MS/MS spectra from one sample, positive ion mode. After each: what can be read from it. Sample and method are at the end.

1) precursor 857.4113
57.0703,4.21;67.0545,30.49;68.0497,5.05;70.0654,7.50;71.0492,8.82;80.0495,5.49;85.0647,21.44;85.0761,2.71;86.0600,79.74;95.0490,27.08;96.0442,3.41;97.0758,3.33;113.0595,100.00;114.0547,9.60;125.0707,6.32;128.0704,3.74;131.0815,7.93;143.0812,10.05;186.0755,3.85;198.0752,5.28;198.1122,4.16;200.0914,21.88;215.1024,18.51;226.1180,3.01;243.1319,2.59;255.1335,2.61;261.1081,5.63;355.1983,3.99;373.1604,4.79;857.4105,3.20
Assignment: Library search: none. No formula scored well. Small ions: 143.0812 C6H11N2O2+, 131.0815 C5H11N2O2+, 125.0707 C6H9N2O+, 114.0547 C5H8NO2+, 113.0595 C6H9O2+, 95.0490 C6H7O+, 86.0600 C4H8NO+, 85.0647 C5H9O+, 80.0495 C5H6N+, 71.0492 C4H7O+, 70.0654 C4H8N+, 68.0497 C4H6N+, 67.0545 C5H7+. Observed at 2.9 min.

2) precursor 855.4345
67.0545,35.62 "C5H7+";70.0653,18.76 "C4H8N+";71.0495,3.43;85.0646,15.70 "C5H9O+";86.0599,52.44 "C4H8NO+";95.0489,33.33 "C6H7O+";96.0442,5.29 "C5H6NO+";113.0594,100.00 "C6H9O2+";114.0546,5.83 "C5H8NO2+";115.0863,2.82;125.0708,4.39 "C6H9N2O+";143.0809,3.77;144.1017,3.47;195.1114,3.79;214.1068,4.53 "C10H16NO4+";214.7975,2.80;228.0110,2.84;228.1341,6.49 "C10H18N3O3+";229.1183,6.76;248.8066,2.77;339.2015,4.10;394.0833,2.70;412.8911,3.15;855.4329,3.96 "C39H63N6O15+ precursor"
Assignment: Best ion formula, uncertain: C39H63N6O15+. Observed at 3.3 min.

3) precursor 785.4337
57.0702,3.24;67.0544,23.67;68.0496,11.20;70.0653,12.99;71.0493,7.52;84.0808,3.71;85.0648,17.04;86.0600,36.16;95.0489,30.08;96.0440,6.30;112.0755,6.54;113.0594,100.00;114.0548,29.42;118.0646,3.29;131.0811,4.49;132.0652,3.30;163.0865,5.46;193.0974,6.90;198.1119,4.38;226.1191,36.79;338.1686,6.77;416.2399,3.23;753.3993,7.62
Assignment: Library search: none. No formula scored well. Small ions: 114.0548 C5H8NO2+, 113.0594 C6H9O2+, 112.0755 C6H10NO+, 96.0440 C5H6NO+, 95.0489 C6H7O+, 86.0600 C4H8NO+, 85.0648 C5H9O+, 71.0493 C4H7O+, 70.0653 C4H8N+, 68.0496 C4H6N+, 67.0544 C5H7+. Observed at 3.1 min.

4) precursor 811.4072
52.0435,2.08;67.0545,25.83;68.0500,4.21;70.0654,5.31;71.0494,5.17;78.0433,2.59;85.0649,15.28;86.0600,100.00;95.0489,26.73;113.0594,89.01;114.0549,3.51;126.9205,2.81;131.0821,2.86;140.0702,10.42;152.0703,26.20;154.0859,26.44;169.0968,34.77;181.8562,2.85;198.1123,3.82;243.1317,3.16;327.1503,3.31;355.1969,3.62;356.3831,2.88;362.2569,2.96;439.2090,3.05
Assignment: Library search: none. No formula scored well. Small ions: 169.0968 C8H13N2O2+, 154.0859 C8H12NO2+, 152.0703 C8H10NO2+, 140.0702 C7H10NO2+, 113.0594 C6H9O2+, 95.0489 C6H7O+, 86.0600 C4H8NO+, 85.0649 C5H9O+, 71.0494 C4H7O+, 70.0654 C4H8N+, 67.0545 C5H7+. Observed at 3.2 min.

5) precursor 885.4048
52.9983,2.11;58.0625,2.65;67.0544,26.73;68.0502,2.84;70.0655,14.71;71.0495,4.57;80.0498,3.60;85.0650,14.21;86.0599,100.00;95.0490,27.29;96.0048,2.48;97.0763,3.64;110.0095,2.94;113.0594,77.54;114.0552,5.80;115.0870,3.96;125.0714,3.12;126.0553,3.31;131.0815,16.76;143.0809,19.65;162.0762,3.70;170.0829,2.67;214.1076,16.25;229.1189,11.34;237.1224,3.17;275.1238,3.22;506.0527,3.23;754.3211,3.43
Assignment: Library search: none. No formula scored well. Small ions: 143.0809 C6H11N2O2+, 131.0815 C5H11N2O2+, 114.0552 C5H8NO2+, 113.0594 C6H9O2+, 95.0490 C6H7O+, 86.0599 C4H8NO+, 85.0650 C5H9O+, 70.0655 C4H8N+, 67.0544 C5H7+. Observed at 3.3 min.

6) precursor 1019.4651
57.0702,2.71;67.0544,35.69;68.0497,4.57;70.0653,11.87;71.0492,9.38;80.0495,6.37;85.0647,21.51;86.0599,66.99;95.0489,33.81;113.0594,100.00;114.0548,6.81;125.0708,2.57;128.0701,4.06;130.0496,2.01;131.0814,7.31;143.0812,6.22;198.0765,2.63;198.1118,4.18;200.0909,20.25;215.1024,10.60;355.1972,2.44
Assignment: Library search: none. No formula scored well. Small ions: 143.0812 C6H11N2O2+, 131.0814 C5H11N2O2+, 114.0548 C5H8NO2+, 113.0594 C6H9O2+, 95.0489 C6H7O+, 86.0599 C4H8NO+, 85.0647 C5H9O+, 80.0495 C5H6N+, 71.0492 C4H7O+, 70.0653 C4H8N+, 67.0544 C5H7+. Observed at 3.3 min.

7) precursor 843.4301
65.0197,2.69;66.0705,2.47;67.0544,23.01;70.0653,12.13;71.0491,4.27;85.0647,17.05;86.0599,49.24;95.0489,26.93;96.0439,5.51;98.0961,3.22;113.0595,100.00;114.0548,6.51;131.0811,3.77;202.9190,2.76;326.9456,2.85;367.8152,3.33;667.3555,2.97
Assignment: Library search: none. No formula scored well. Small ions: 114.0548 C5H8NO2+, 113.0595 C6H9O2+, 96.0439 C5H6NO+, 95.0489 C6H7O+, 86.0599 C4H8NO+, 85.0647 C5H9O+, 70.0653 C4H8N+, 67.0544 C5H7+. Observed at 3.3 min.

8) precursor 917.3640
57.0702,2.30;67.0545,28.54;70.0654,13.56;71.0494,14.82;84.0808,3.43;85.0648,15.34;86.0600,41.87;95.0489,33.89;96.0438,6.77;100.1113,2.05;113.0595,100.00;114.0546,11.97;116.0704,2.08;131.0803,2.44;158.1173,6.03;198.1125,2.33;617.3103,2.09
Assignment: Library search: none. No formula scored well. Small ions: 158.1173 C8H16NO2+, 114.0546 C5H8NO2+, 113.0595 C6H9O2+, 96.0438 C5H6NO+, 95.0489 C6H7O+, 86.0600 C4H8NO+, 85.0648 C5H9O+, 71.0494 C4H7O+, 70.0654 C4H8N+, 67.0545 C5H7+. Observed at 2.9 min.

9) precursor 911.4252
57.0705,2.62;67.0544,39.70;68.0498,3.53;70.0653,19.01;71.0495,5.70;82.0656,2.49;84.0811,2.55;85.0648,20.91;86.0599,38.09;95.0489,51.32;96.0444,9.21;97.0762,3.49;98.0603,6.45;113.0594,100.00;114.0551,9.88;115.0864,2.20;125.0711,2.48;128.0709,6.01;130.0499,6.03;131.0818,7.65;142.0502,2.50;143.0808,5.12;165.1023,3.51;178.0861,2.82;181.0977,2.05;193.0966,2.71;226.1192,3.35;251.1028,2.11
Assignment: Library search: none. No formula scored well. Small ions: 143.0808 C6H11N2O2+, 130.0499 C5H8NO3+, 128.0709 C6H10NO2+, 114.0551 C5H8NO2+, 113.0594 C6H9O2+, 98.0603 C5H8NO+, 96.0444 C5H6NO+, 95.0489 C6H7O+, 86.0599 C4H8NO+, 85.0648 C5H9O+, 71.0495 C4H7O+, 70.0653 C4H8N+, 67.0544 C5H7+. Often a marker: 70.0653 (proline immonium); isomers are possible. Observed at 3.2 min.

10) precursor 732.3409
134.0450,2.30;135.0432,1.51 "C8H7O2+";135.0527,10.89 "C5H8N2NaO+";136.0370,1.85 "C5H7NNaO2+";164.0678,6.06 "C7H11NNaO2+";178.0830,3.00 "C8H13NNaO2+";180.0625,2.71 "C7H11NNaO3+";192.0741,2.03 "C7H11N3NaO2+";202.0944,8.65 "C9H13N3NaO+";204.0742,3.51 "C8H11N3NaO2+";220.0699,2.76 "C10H13NaO4+•";248.0890,1.80 "C11H15NNaO4+";266.0995,2.37 "C11H17NNaO5+";276.0944,7.41 "C11H15N3NaO4+";304.1273,2.10 "C15H21NaO5+•";316.1248,1.75 "C11H18N5O6+";331.1330,2.03;332.1566,3.05;333.1541,10.94;334.1374,12.99 "C14H21N3NaO5+";348.1431,2.91;360.1422,2.62;361.8251,1.68;377.1781,8.01;378.1512,16.21 "C17H25NNaO7+";398.9312,1.60;403.1841,2.35;602.2829,1.95;603.1464,1.70;732.3406,100.00 "C33H51N5NaO12+ precursor"
Assignment: Best ion formula, uncertain: C33H51N5NaO12+. This ion alone may not settle the call. Observed at 2.9 min.

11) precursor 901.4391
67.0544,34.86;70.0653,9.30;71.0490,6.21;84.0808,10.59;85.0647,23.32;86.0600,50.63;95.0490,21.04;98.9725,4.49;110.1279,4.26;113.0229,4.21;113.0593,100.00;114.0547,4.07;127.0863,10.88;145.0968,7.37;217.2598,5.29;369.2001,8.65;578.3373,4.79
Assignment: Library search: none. No formula scored well. Small ions: 145.0968 C6H13N2O2+, 127.0863 C6H11N2O+, 113.0593 C6H9O2+, 95.0490 C6H7O+, 86.0600 C4H8NO+, 85.0647 C5H9O+, 84.0808 C5H10N+, 71.0490 C4H7O+, 70.0653 C4H8N+, 67.0544 C5H7+. Observed at 3.2 min.

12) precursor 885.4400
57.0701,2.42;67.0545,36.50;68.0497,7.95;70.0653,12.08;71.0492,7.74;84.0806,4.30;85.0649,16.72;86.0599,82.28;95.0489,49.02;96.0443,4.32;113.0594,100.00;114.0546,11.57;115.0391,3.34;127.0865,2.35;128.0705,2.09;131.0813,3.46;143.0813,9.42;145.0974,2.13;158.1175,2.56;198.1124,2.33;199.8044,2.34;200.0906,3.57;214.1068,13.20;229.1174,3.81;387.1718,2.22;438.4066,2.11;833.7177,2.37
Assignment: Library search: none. No formula scored well. Small ions: 143.0813 C6H11N2O2+, 114.0546 C5H8NO2+, 113.0594 C6H9O2+, 95.0489 C6H7O+, 86.0599 C4H8NO+, 85.0649 C5H9O+, 71.0492 C4H7O+, 70.0653 C4H8N+, 68.0497 C4H6N+, 67.0545 C5H7+. Observed at 3.2 min.

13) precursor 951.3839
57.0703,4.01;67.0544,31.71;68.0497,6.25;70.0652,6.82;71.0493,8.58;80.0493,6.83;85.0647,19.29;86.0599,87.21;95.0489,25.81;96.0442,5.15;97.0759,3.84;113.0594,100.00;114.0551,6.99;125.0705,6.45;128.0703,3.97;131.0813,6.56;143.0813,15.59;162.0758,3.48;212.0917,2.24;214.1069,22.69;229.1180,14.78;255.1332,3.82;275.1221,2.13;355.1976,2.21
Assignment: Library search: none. No formula scored well. Small ions: 143.0813 C6H11N2O2+, 131.0813 C5H11N2O2+, 125.0705 C6H9N2O+, 114.0551 C5H8NO2+, 113.0594 C6H9O2+, 96.0442 C5H6NO+, 95.0489 C6H7O+, 86.0599 C4H8NO+, 85.0647 C5H9O+, 80.0493 C5H6N+, 71.0493 C4H7O+, 70.0652 C4H8N+, 68.0497 C4H6N+, 67.0544 C5H7+. Observed at 3.2 min.

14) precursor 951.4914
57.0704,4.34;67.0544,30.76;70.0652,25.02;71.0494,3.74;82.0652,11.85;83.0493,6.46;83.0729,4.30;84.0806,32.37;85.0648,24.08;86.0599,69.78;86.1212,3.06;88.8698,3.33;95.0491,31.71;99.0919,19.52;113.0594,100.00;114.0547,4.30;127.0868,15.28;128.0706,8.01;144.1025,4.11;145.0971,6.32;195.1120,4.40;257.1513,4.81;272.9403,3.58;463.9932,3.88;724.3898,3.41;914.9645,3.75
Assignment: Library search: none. No formula scored well. Small ions: 145.0971 C6H13N2O2+, 128.0706 C6H10NO2+, 127.0868 C6H11N2O+, 113.0594 C6H9O2+, 99.0919 C5H11N2+, 95.0491 C6H7O+, 86.0599 C4H8NO+, 85.0648 C5H9O+, 84.0806 C5H10N+, 83.0493 C5H7O+, 82.0652 C5H8N+, 70.0652 C4H8N+, 67.0544 C5H7+. Often a marker: 84.0806 (lysine or pipecolate immonium), 70.0652 (proline immonium); isomers are possible. Observed at 3.3 min.

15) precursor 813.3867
67.0545,21.92 "C5H7+";68.0498,22.50 "C4H6N+";70.0653,31.08 "C4H8N+";85.0646,4.56 "C5H9O+";86.0599,75.20 "C4H8NO+";91.9084,4.81;95.0490,27.34 "C6H7O+";96.0443,17.71 "C5H6NO+";99.0436,16.69 "C5H7O2+";112.0757,6.93 "C6H10NO+";113.0596,53.32 "C6H9O2+";113.0706,25.83 "C5H9N2O+";114.0549,79.93 "C5H8NO2+";118.0645,5.73 "C8H8N+";127.0389,40.87 "C6H7O3+";130.0503,4.26 "C5H8NO3+";131.0815,10.15 "C5H11N2O2+";132.0651,8.33 "C5H10NO3+";193.0968,11.22 "C10H13N2O2+";226.1186,100.00 "C10H16N3O3+";296.1742,5.38;379.1353,4.77 "C15H19N6O6+";400.4629,4.57;467.7020,5.18;655.4154,5.13;722.7974,4.59;756.9955,5.01
Assignment: Best ion formula, uncertain: C36H57N6O15+. Class: Carboxylic acids and derivatives. Observed at 3.2 min.

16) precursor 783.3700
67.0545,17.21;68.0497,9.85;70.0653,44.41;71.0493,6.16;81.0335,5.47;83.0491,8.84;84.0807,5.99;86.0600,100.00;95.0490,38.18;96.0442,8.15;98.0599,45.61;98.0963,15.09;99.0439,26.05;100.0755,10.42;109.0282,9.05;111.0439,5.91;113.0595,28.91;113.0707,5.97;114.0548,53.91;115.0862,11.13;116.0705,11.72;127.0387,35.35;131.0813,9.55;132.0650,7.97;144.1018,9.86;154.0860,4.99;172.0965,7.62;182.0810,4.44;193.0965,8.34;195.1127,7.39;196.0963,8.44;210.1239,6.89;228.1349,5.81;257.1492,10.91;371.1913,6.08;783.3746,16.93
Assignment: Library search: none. No formula scored well. Small ions: 172.0965 C8H14NO3+, 144.1018 C7H14NO2+, 132.0650 C5H10NO3+, 131.0813 C5H11N2O2+, 127.0387 C6H7O3+, 116.0705 C5H10NO2+, 115.0862 C5H11N2O+, 114.0548 C5H8NO2+, 113.0707 C5H9N2O+, 113.0595 C6H9O2+, 111.0439 C6H7O2+, 109.0282 C6H5O2+, 100.0755 C5H10NO+, 99.0439 C5H7O2+, 98.0963 C6H12N+, 98.0599 C5H8NO+, 96.0442 C5H6NO+, 95.0490 C6H7O+, 86.0600 C4H8NO+, 84.0807 C5H10N+, 83.0491 C5H7O+, 81.0335 C5H5O+, 71.0493 C4H7O+, 70.0653 C4H8N+, 68.0497 C4H6N+, 67.0545 C5H7+. Often a marker: 70.0653 (proline immonium); isomers are possible. Observed at 3.0 min.

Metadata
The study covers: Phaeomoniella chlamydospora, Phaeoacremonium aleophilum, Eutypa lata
Acquired on: Q Exactive
Material: fungal culture extract
Project: Fungal Siderophores
